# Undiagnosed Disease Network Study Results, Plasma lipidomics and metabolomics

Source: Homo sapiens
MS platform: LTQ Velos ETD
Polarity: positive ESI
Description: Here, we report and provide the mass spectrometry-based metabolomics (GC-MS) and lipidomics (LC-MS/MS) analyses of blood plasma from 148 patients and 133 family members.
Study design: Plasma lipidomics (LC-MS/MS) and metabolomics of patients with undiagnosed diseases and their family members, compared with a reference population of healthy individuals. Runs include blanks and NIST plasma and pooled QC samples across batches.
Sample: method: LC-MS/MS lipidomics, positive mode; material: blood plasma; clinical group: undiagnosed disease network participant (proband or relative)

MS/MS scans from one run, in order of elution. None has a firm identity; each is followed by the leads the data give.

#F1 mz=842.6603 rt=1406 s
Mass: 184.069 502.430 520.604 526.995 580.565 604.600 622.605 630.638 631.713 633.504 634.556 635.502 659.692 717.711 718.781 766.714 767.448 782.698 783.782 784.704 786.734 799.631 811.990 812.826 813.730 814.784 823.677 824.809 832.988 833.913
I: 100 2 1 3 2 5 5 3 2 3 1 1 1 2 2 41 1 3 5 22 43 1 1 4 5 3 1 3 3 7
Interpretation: Tentative composition C48H93NO8P+. Some main peaks are unassigned, so the spectrum may be mixed.

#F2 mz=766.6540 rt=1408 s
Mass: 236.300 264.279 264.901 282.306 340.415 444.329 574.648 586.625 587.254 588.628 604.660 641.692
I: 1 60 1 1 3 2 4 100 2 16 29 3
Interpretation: The ion is C46H88NO7+. This scan alone may not settle the call.

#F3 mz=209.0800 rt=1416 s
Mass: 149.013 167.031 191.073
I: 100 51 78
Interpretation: The ion is C11H13O4+. This scan alone may not settle the call. Some main peaks are unassigned, so the spectrum may be mixed.

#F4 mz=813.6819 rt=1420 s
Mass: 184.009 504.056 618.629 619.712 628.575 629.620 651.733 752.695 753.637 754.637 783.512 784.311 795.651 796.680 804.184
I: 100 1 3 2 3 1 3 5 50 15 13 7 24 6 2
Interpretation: Tentative composition C47H94N2O6P+. This scan alone may not settle the call.

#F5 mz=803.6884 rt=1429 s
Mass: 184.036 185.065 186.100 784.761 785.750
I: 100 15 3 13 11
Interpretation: Tentative composition C46H94N2O6P+. What was isolated is the M+2 isotope of that ion.

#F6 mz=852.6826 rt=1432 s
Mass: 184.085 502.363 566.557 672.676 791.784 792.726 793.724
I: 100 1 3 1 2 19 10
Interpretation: Tentative composition C50H95NO7P+. This scan alone may not settle the call.

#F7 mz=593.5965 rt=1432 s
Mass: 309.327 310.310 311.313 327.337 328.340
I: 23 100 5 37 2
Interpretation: [M+H]+ of C38H76N2O2; probably CCCCCCCCCCCCCCCCCC(=O)NCCNC(=O)CCCCCCCCCCCCCCCCC or a near isomer.
Ranked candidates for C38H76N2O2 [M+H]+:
0.75 CCCCCCCCCCCCCCCCCC(=O)NCCNC(=O)CCCCCCCCCCCCCCCCC
0.25 other
Assigned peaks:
m/z 327.337 C20H43N2O+
m/z 310.310 C20H40NO+
m/z 309.327 C20H41N2+

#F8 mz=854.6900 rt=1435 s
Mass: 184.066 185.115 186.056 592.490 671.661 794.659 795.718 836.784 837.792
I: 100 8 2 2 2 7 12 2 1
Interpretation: Tentative composition C50H95NO7P+. What was isolated is the M+2 isotope of that ion.

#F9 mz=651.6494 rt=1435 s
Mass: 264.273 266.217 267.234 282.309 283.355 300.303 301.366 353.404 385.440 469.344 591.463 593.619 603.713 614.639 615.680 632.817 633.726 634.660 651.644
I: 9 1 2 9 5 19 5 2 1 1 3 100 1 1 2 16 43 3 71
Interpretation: Likely inorganic or metal-containing ion. This scan alone may not settle the call.

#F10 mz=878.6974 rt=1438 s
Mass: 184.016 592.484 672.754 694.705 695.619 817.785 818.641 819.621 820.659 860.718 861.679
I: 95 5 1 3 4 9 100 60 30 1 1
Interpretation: Likely the lipid PC O-44:5 (C52H96NO7P, [M+H]+). This scan alone may not settle the call.
Assigned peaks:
m/z 820.659 C49H91NO6P+ (C3H6O lost)
m/z 818.641 C49H89NO6P+ (C3H8O lost)
m/z 592.484 C36H67NO3P+
m/z 184.016 C7H7NO3P+

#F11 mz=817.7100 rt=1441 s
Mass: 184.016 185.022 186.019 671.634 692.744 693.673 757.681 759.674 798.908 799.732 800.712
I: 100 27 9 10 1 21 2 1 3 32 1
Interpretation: Tentative composition C47H98N2O6P+. This scan alone may not settle the call.
Assigned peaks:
m/z 184.016 C7H7NO3P+

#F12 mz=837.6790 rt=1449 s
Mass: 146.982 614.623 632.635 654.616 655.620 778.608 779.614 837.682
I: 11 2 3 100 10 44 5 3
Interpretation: Likely the lipid SM 42:1;O2 (C47H95N2O6P, [M+Na]+).
Assigned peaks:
m/z 837.682 C47H95N2NaO6P+ precursor
m/z 778.608 C44H86NNaO6P+ (C3H9N lost)
m/z 146.982 C2H5NaO4P+

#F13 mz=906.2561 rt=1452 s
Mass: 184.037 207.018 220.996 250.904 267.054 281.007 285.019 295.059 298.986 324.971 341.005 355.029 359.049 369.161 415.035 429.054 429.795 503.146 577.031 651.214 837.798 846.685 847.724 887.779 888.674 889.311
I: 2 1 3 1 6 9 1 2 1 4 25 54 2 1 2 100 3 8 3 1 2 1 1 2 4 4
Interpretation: Likely siloxane background ion. This scan alone may not settle the call.

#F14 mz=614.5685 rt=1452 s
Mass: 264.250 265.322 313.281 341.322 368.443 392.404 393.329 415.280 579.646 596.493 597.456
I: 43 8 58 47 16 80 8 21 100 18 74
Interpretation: The ion is C37H76NO5+. This scan alone may not settle the call.

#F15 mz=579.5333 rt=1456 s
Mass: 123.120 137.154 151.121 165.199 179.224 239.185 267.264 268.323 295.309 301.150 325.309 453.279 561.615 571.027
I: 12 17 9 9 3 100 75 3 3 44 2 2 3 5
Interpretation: The ion is C37H71O4+. This scan alone may not settle the call.

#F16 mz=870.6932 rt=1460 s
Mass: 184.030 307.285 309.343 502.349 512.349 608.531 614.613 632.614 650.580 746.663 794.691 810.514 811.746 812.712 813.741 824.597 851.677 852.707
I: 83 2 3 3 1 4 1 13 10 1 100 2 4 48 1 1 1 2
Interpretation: A weak lead: PC 42:2, C50H97NO8P, [M]+. This scan alone may not settle the call.
